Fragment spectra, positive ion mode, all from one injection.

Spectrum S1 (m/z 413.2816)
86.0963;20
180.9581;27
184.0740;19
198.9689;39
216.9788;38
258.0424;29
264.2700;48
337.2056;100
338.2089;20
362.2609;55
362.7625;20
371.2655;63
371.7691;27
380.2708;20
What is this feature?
No confident match or formula. RT = 453 s

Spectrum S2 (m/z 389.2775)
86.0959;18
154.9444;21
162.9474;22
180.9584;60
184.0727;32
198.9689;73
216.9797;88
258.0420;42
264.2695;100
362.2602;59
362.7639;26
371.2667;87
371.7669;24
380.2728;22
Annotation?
Neutral losses: H2O to 371.2667. RT = 474 s

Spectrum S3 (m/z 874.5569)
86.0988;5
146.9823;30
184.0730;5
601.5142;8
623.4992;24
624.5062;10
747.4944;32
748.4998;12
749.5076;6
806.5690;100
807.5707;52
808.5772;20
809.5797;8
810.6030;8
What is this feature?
Ion formula probably C47H82NNaO10P+. Another ion of the same compound would help confirm this. RT = 579 s.
Peaks:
  m/z 146.9823 C2H5NaO4P+

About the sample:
Source: Mus musculus
Mass spectrometer: impact
Study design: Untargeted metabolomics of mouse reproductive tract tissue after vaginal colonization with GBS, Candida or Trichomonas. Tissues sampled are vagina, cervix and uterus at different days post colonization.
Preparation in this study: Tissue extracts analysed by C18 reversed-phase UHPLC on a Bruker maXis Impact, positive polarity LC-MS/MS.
Run details: method: C18 RP-UHPLC positive maXis Impact; treatment: GBS colonization; material: vagina
Keywords: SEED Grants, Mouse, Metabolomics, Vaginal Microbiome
